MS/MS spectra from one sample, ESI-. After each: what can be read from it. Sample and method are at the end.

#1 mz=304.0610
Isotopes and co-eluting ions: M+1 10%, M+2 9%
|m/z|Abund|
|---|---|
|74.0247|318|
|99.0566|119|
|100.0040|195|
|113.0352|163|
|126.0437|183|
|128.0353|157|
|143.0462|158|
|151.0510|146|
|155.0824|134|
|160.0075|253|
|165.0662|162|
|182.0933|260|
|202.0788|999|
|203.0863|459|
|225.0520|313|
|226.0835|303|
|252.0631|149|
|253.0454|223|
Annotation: Ion C10H14N3O6S-, likely [M-H]- of C10H15N3O6S; structure open. This scan alone may not settle the call. Eluted at 7.0 min. Energy setting: 30.
Annotated peaks: 252.0631: C10H10N3O5-; 226.0835: C9H12N3O4-; 225.0520: C9H9N2O5-; 182.0933: C8H12N3O2-; 165.0662: C8H9N2O2-; 160.0075: C5H6NO3S-; 155.0824: C7H11N2O2-; 151.0510: C7H7N2O2-; 143.0462: C5H7N2O3-; 128.0353: C5H6NO3-; 126.0437: C5H6N2O2-•; 113.0352: C4H5N2O2-; 100.0040: C3H2NO3-; 99.0566: C4H7N2O-; 74.0247: C2H4NO2-

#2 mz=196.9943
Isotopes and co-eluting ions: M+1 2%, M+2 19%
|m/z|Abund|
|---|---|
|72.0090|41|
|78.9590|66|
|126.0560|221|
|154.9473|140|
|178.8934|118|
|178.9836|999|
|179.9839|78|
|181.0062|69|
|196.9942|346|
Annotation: Precursor loses H2O to 178.9836, C3H6 to 154.9473. Candidate ion formulas, none certain: C5H9O4S2- (12% of fragment height). Eluted at 7.0 min. Energy setting: 30.

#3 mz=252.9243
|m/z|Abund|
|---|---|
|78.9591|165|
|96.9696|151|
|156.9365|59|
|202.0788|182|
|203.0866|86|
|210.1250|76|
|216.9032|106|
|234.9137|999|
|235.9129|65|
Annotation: Likely inorganic or metal-containing ion. Eluted at 7.0 min. Energy setting: 30.

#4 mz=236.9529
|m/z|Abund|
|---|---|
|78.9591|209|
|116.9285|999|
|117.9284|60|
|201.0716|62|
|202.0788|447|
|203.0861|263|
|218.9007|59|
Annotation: Likely inorganic or metal-containing ion. The spectrum may be mixed. Eluted at 7.0 min. Energy setting: 30.

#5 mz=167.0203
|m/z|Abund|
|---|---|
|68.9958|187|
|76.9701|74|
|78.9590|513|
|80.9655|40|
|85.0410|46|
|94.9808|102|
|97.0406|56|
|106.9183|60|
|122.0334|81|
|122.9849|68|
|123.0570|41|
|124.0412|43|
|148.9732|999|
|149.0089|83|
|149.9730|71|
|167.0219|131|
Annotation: Likely inorganic or metal-containing ion. The spectrum may be mixed. Eluted at 7.0 min. Energy setting: 30.

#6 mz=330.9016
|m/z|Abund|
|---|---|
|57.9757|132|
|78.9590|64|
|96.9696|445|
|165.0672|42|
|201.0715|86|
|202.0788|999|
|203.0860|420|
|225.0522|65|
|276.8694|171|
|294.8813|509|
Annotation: Precursor loses 2 H2O to 294.8813, 3 H2O to 276.8694. Eluted at 7.0 min. Energy setting: 30.

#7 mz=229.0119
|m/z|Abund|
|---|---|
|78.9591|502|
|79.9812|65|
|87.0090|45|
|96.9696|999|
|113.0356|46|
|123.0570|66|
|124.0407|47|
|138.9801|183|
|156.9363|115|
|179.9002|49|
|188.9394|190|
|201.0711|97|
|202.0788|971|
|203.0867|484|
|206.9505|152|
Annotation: The ion is C5H10O8P-. The spectrum may be mixed. Eluted at 7.0 min. Energy setting: 30.

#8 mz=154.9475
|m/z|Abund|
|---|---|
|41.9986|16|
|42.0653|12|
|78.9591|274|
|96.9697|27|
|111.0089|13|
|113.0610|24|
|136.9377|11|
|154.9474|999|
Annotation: Likely inorganic or metal-containing ion. Eluted at 7.0 min. Energy setting: 30.

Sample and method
Acquired on: Thermo Orbitrap Exploris 120
Study design: Untargeted metabolomics of wild-type and CRISPR TIGAR-knockout HT-29 Cl.16E goblet-like colon cells grown in bicarbonate-free DMEM with dialyzed serum. The design compares knockout with wild type, three biological replicates each, to see effects on the pentose phosphate pathway.
Preparation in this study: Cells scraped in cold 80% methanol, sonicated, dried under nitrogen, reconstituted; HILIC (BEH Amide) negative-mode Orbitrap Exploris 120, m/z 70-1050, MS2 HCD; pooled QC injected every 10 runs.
Sample: run type: pooled QC; chromatography: HILIC; ACQUITY UPLC BEH Amide (150 x 2.1 mm, 1.7 μm); material: Tumor cells
Study: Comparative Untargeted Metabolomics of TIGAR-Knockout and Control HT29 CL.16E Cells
